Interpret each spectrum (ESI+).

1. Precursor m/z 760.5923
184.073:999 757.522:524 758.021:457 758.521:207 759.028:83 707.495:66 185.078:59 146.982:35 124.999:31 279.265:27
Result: [M+H]+ of PC 34:1, C42H82NO8P. Some main peaks are unassigned, so the spectrum may be mixed. Observed at 593 s.

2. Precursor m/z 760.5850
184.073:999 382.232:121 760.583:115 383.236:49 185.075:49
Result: Ion C42H83NO8P+, likely [M+H]+ of C42H82NO8P; structure open. Class: Glycerophospholipids. Confidence 0.93. Observed at 463 s.
Assigned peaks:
- 760.583 C42H83NO8P+ (precursor)
- 184.073 C5H15NO4P+

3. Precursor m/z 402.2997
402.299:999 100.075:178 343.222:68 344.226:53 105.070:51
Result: Best ion formula, uncertain: C23H41NNaO3+. This ion alone may not settle the call. Confidence 0.73. Observed at 473 s.
Assigned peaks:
- 402.299 C23H41NNaO3+ (precursor)
- 343.222 C20H32NaO3+
- 105.070 C8H9+
- 100.075 C5H10NO+

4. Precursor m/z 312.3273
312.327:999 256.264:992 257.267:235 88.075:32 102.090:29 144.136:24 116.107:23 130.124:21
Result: Ion C20H42NO+, likely [M+H]+ of C20H41NO; structure open. Confidence 0.98. Observed at 556 s.
Structure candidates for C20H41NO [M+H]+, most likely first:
- Palmitamide, N-isobutyl-, CCCCCCCCCCCCCCCC(=O)NCC(C)C: 0.09
- N-butylhexadecanamide, CCCCCCCCCCCCCCCC(=O)NCCCC: 0.08
- other: 0.83
Assigned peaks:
- 312.327 C20H42NO+ (precursor)
- 256.264 C16H34NO+

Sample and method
Source given for the study: food metagenome
Acquired on: maXis
Preparation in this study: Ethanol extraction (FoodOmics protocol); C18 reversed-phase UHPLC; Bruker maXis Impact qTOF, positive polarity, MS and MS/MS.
Material: turkey
Method: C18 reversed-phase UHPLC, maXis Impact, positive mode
Extract: ethanol
Data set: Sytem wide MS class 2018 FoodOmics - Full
Tags: GFOP, MS course project, food, beverage, tomato, tea
